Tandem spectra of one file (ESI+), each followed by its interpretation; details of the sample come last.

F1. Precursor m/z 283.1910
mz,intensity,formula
81.071,24,C6H9+
89.060,100,
95.086,29,C7H11+
114.962,98,
133.086,45,
147.044,16,C9H7O2+
171.025,19,
239.150,21,
247.170,34,C16H23O2+
265.181,29,C16H25O3+
Assignment: C16H27O4+; most likely C16H26O4 as [M+H]+. No structure assigned. RT 996 s.

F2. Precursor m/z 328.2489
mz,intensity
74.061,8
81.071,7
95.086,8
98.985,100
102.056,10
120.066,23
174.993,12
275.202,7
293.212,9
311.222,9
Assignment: Best ion formula, uncertain: C18H34NO4+. Some main peaks are unassigned, so the spectrum may be mixed. RT 996 s.

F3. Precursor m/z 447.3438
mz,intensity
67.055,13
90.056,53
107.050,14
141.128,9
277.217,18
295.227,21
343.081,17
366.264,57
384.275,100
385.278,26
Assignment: Low-mass fragments fit 141.128 C9H17O+, 107.050 C7H7O+, 90.056 C3H8NO2+. Formula: undetermined. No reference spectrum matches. RT 997 s.

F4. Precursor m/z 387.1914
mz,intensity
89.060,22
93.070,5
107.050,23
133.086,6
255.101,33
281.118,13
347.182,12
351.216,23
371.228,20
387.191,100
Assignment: Neutral losses: HCl to 351.216. Low-mass fragments fit 107.050 C7H7O+, 93.070 C7H9+, 89.060 C4H9O2+. Often a marker: 89.060 (polyethylene glycol unit); isomers are possible. Formula: undetermined. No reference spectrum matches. RT 998 s.

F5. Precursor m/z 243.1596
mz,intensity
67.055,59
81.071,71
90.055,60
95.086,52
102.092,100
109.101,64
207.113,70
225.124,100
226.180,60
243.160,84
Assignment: Low-mass fragments fit 109.101 C8H13+, 95.086 C7H11+, 81.071 C6H9+, 67.055 C5H7+. Formula: undetermined. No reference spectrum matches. RT 999 s.

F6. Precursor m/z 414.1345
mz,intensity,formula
56.050,10,C3H6N+
74.061,38,C3H8NO+
81.071,10,C6H9+
102.056,25,C4H8NO2+
120.066,50,
130.066,49,C9H8N+
237.055,9,
378.267,15,
396.277,31,
414.135,100,C25H20NO5+ precursor
Assignment: Best ion formula, uncertain: C25H20NO5+. RT 999 s.

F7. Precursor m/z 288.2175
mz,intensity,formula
81.071,32,C6H9+
90.977,100,
93.070,35,C7H9+
95.086,40,C7H11+
105.070,73,C8H9+
119.086,32,C9H11+
131.086,32,C10H11+
133.102,39,C10H13+
135.081,33,C9H11O+
261.187,65,
Assignment: C15H30NO4+; most likely C15H26O4 as [M+NH4]+. No structure assigned. RT 1000 s.

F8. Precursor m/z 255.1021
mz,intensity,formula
81.071,7,C6H9+
95.086,9,
109.102,7,
178.078,5,C14H10+•
179.086,17,C14H11+
197.097,31,C14H13O+
198.100,6,
207.081,21,C15H11O+
237.186,6,
255.102,100,C16H15O3+ precursor
Assignment: C16H15O3+; most likely C16H14O3 as [M+H]+. No structure assigned. RT 1000 s.

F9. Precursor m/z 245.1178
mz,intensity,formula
91.055,11,C7H7+
93.071,17,C7H9+
103.055,11,C8H7+
107.050,13,C7H7O+
121.065,100,C8H9O+
122.069,9,
137.060,45,C8H9O2+
144.081,10,
151.076,56,C9H11O2+
245.118,61,C15H17O3+ precursor
Assignment: Tentatively Batatasin IV, COc1cc(O)cc(CCc2ccccc2O)c1 or a related isomer (C15H16O3, [M+H]+). Class: Stilbenes. RT 1001 s.
Ranked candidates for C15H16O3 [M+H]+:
  Batatasin IV, COc1cc(O)cc(CCc2ccccc2O)c1 (0.32)
  batatasin III, COc1cc(O)cc(CCc2cccc(O)c2)c1 (0.19)
  other (0.49)

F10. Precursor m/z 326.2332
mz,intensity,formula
98.985,94,
166.123,34,C10H16NO+
174.993,19,
180.103,9,C10H14NO2+
251.001,9,
262.217,14,C17H28NO+
290.212,54,C18H28NO2+
291.221,10,
308.223,100,C18H30NO3+
309.229,22,
Assignment: C18H32NO4+; most likely C18H31NO4 as [M+H]+. No structure assigned. RT 1001 s.
Ranked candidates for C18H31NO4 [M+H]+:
  8-[3-(7-carboxyheptyl)-1H-azirin-2-yl]octanoic acid, O=C(O)CCCCCCCC1=C(CCCCCCCC(=O)O)N1 (0.09)
  10-Nitrolinoleic acid, CCCCCC=CCC(=CCCCCCCCC(=O)O)[N+](=O)[O-] (0.04)
  other (0.87)

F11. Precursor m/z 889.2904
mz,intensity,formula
203.032,19,C9H8NaO4+
204.040,7,C9H9NaO4+•
219.064,13,C10H12NaO4+
410.135,3,C21H23NaO7+•
438.133,4,C24H22O8+•
439.138,6,C22H24NaO8+
440.145,12,
441.152,3,C31H21O3+
664.211,10,
889.291,100,C44H50NaO18+ precursor
Assignment: C44H50NaO18+; most likely C44H50O18 as [M+Na]+. No structure assigned. Class: Furanoid lignans. RT 1001 s.
Ranked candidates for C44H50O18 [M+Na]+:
  COc1cc(C(=O)C(CO)Oc2c(OC)cc(C3OCC4C(c5cc(OC)c(OC(CO)C(=O)c6cc(OC)c(O)c(OC)c6)c(OC)c5)OCC34)cc2OC)cc(OC)c1O (in silico) (0.20)
  other (0.80)

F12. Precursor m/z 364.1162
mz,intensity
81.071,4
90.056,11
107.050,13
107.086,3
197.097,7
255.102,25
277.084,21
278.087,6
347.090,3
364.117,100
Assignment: Neutral losses: NH3 to 347.090. Low-mass fragments fit 107.086 C8H11+, 107.050 C7H7O+, 90.056 C3H8NO2+, 81.071 C6H9+. Tentative formulas, best first: C17H22N3O2S2+ (score 0.29, explains 83%). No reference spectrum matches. RT 1001 s.

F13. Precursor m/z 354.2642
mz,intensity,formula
59.050,44,C3H7O+
67.055,20,C5H7+
81.071,11,C6H9+
90.055,12,C3H8NO2+
95.086,25,C7H11+
103.076,100,C5H11O2+
106.050,13,C3H8NO3+
109.102,14,C8H13+
291.198,13,C18H27O3+
354.265,91,C20H36NO4+ precursor
Assignment: C20H36NO4+; most likely C20H35NO4 as [M+H]+. No structure assigned. RT 1002 s.

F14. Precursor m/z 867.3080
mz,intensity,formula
103.055,6,C8H7+
167.071,41,C9H11O3+
173.060,26,
181.050,100,C9H9O4+
225.076,20,
235.097,6,C13H15O4+
385.128,6,
641.226,72,C33H37O13+
642.224,23,
719.378,6,
Assignment: C44H51O18+; most likely C44H50O18 as [M+H]+. No structure assigned. RT 1003 s.
Ranked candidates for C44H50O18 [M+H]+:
  COc1cc(C(=O)C(CO)Oc2c(OC)cc(C3OCC4C(c5cc(OC)c(OC(CO)C(=O)c6cc(OC)c(O)c(OC)c6)c(OC)c5)OCC34)cc2OC)cc(OC)c1O (in silico) (0.13)
  other (0.87)

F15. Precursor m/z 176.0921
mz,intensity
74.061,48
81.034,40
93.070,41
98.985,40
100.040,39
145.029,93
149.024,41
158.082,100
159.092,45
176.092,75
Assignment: C7H14NO4+; most likely C7H13NO4 as [M+H]+. No structure assigned. RT 1003 s.

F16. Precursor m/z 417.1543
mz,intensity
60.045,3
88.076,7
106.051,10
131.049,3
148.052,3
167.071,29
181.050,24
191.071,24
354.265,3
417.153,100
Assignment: Low-mass fragments fit 131.049 C9H7O+, 106.051 C3H8NO3+, 88.076 C4H10NO+, 60.045 C2H6NO+. Formula: undetermined. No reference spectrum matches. RT 1004 s.

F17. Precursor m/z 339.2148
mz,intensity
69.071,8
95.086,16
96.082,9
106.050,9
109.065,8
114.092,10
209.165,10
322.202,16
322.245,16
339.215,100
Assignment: Best ion formula, uncertain: C17H32NaO5+. Another ion of the same compound would help confirm this. RT 1004 s.

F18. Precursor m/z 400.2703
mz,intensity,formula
60.045,56,C2H6NO+
67.055,13,C5H7+
81.071,19,C6H9+
88.040,19,C3H6NO2+
93.071,17,C7H9+
95.086,12,C7H11+
106.051,100,C3H8NO3+
277.217,14,C18H29O2+
364.249,33,
382.260,25,C21H36NO5+
Assignment: C21H38NO6+; most likely C21H37NO6 as [M+H]+. No structure assigned. RT 1005 s.

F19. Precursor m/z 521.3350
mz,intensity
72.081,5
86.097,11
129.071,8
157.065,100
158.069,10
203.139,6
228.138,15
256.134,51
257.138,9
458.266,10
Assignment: Low-mass fragments fit 157.065 C11H9O+, 129.071 C10H9+, 86.097 C5H12N+, 72.081 C4H10N+. Formula: undetermined. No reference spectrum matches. RT 1005 s.

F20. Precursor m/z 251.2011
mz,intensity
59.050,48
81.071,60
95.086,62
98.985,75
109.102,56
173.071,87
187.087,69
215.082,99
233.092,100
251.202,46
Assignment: Best ion formula, uncertain: C16H27O2+. This spectrum alone may not be enough to confirm it. RT 1005 s.

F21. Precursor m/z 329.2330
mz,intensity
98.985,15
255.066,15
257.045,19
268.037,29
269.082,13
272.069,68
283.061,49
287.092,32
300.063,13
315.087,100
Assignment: The ion is C18H33O5+. This scan alone may not settle the call. Some main peaks are unassigned, so the spectrum may be mixed. RT 1006 s.

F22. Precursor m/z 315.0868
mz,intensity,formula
226.063,10,
229.050,15,
240.042,15,
254.058,12,C15H10O4+•
257.045,23,C14H9O5+
268.038,8,C15H8O5+•
269.044,5,
272.069,12,C15H12O5+•
287.094,9,C16H15O5+
315.087,100,C17H15O6+ precursor
Assignment: C17H15O6+; most likely C17H14O6 as [M+H]+. No structure assigned. RT 1006 s.

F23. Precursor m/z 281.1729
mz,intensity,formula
67.055,3,C5H7+
81.070,3,C6H9+
85.029,3,C4H5O2+
93.071,4,C7H9+
95.086,4,C7H11+
119.086,3,C9H11+
134.096,5,
263.165,4,
263.203,3,
281.174,100,C14H26NaO4+ precursor
Assignment: Best ion formula, uncertain: C14H26NaO4+. This spectrum alone may not be enough to confirm it. RT 1006 s.

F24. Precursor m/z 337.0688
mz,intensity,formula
59.050,14,C3H7O+
67.055,10,C5H7+
81.071,18,C6H9+
93.070,9,C7H9+
107.086,13,
121.101,11,
123.080,8,
319.192,14,
337.070,100,C17H14NaO6+ precursor
Assignment: Best ion formula, uncertain: C17H14NaO6+. This scan alone may not settle the call. RT 1006 s.

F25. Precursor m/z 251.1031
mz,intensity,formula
59.050,21,C3H7O+
81.034,20,C5H5O+
81.071,16,C6H9+
95.086,21,C7H11+
98.985,52,
173.072,35,C10H9N2O+
187.087,32,C11H11N2O+
215.082,47,C12H11N2O2+
233.093,35,C12H13N2O3+
251.104,100,C12H15N2O4+ precursor
Assignment: Best ion formula, uncertain: C12H15N2O4+. RT 1007 s.
Ranked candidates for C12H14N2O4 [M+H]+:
  2-(furan-2-yl)-5-(2S,3S,4-trihydroxybutyl)pyrazine, OCC(O)C(O)Cc1cnc(-c2ccco2)cn1 (0.10)
  2-(furan-2-yl)-6-(2S,3S,4-trihydroxybutyl)pyrazine, OCC(O)C(O)Cc1cncc(-c2ccco2)n1 (0.10)
  other (0.80)

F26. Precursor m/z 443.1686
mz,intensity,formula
73.029,1,
201.052,5,
216.076,42,C11H13NaO3+•
217.081,5,
380.242,1,
414.224,4,
443.169,100,C22H28NaO8+ precursor
Assignment: Tentatively C=CCc1cc(OC)c(OC(CO)C(O)c2cc(OC)c(O)c(OC)c2)c(OC)c1 or a related isomer (C22H28O8, [M+Na]+). RT 1007 s.
Ranked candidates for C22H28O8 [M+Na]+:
  C=CCc1cc(OC)c(OC(CO)C(O)c2cc(OC)c(O)c(OC)c2)c(OC)c1 (0.25)
  other (0.75)

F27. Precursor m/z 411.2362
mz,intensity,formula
59.050,20,C3H7O+
69.034,31,C4H5O+
81.071,6,C6H9+
87.045,24,C4H7O2+
102.056,11,
213.076,22,C10H13O5+
231.087,5,C10H15O6+
393.227,6,C20H34NaO6+
394.261,6,
411.237,100,C20H36NaO7+ precursor
Assignment: C20H36NaO7+; most likely C20H36O7 as [M+Na]+. No structure assigned. This scan alone may not settle the call. RT 1008 s.

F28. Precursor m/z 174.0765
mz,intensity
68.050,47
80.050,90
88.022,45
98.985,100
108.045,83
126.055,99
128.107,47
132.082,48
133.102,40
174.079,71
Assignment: Best ion formula, uncertain: C7H12NO4+. RT 1008 s.

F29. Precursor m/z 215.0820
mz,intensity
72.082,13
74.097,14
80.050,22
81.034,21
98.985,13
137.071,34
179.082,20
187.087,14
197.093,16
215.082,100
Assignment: The ion is C12H11N2O2+. RT 1008 s.

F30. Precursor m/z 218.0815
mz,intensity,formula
86.097,11,
95.050,13,C6H7O+
144.045,15,C9H6NO+
176.071,13,C10H10NO2+
190.050,100,C10H8NO3+
191.054,15,
200.071,14,C12H10NO2+
200.129,20,
203.144,24,
218.082,56,C12H12NO3+ precursor
Assignment: C12H12NO3+; most likely C12H11NO3 as [M+H]+. No structure assigned. RT 1009 s.

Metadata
Sample origin: Cyrtopodium glutiniferum
Mass spectrometer: Q Exactive Plus
Preparation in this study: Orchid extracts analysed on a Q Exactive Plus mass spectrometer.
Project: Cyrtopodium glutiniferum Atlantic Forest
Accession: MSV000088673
